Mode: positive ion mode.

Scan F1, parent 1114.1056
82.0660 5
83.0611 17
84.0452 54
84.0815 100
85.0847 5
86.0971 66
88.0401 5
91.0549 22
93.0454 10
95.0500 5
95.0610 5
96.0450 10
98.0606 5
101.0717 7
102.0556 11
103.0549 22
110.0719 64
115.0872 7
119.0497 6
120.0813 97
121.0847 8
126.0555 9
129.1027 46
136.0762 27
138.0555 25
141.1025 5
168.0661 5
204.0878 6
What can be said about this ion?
Low-mass fragments fit 136.0762 C8H10NO+, 126.0555 C6H8NO2+, 120.0813 C8H10N+, 115.0872 C5H11N2O+, 110.0719 C5H8N3+, 103.0549 C8H7+, 102.0556 C4H8NO2+, 101.0717 C4H9N2O+, 96.0450 C5H6NO+, 93.0454 C5H5N2+, 91.0549 C7H7+, 88.0401 C3H6NO2+, 86.0971 C5H12N+, 84.0815 C5H10N+, 84.0452 C4H6NO+, 83.0611 C4H7N2+. Possible markers: 136.0762 (tyrosine immonium), 120.0813 (phenylalanine immonium), 110.0719 (histidine immonium). No confident formula. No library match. It comes off at 2.5 min.

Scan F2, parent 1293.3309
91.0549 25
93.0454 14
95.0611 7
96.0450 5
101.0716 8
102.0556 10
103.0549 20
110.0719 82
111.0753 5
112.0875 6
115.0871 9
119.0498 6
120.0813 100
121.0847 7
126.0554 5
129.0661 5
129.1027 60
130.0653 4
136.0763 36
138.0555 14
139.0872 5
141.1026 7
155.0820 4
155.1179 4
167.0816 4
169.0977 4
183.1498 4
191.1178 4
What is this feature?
Low-mass fragments fit 139.0872 C7H11N2O+, 138.0555 C7H8NO2+, 136.0763 C8H10NO+, 129.0661 C5H9N2O2+, 126.0554 C6H8NO2+, 120.0813 C8H10N+, 115.0871 C5H11N2O+, 112.0875 C5H10N3+, 110.0719 C5H8N3+, 103.0549 C8H7+, 102.0556 C4H8NO2+, 101.0716 C4H9N2O+, 96.0450 C5H6NO+, 95.0611 C5H7N2+, 93.0454 C5H5N2+, 91.0549 C7H7+. Possible markers: 136.0763 (tyrosine immonium), 120.0813 (phenylalanine immonium), 110.0719 (histidine immonium). No confident formula. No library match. It comes off at 2.6 min.

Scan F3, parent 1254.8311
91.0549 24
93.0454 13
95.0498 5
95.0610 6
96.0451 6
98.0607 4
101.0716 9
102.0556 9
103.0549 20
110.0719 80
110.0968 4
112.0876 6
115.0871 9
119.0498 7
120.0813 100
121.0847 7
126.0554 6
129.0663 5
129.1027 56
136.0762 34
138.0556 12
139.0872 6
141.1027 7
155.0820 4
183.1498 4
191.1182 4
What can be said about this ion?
Low-mass fragments fit 139.0872 C7H11N2O+, 138.0556 C7H8NO2+, 120.0813 C8H10N+, 115.0871 C5H11N2O+, 112.0876 C5H10N3+, 110.0719 C5H8N3+, 103.0549 C8H7+, 102.0556 C4H8NO2+, 101.0716 C4H9N2O+, 96.0451 C5H6NO+, 95.0610 C5H7N2+, 93.0454 C5H5N2+, 91.0549 C7H7+. Possible markers: 120.0813 (phenylalanine immonium), 110.0719 (histidine immonium), 91.0549 (benzyl or tropylium). No confident formula. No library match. It comes off at 2.6 min.

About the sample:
Organism: Mus musculus
Instrument: Q Exactive Plus
Study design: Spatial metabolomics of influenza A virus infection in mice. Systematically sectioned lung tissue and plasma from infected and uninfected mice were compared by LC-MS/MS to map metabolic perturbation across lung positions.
This injection: latitude and longitude as deposited: 35.19 N, 97.44 W; method: C8 reverse phase, positive polarity, ddMS2, Q Exactive Plus; treatment: influenza A virus infection; extract: methanol-water then dichloromethane-methanol; health: influenza; material: plasma
Dataset: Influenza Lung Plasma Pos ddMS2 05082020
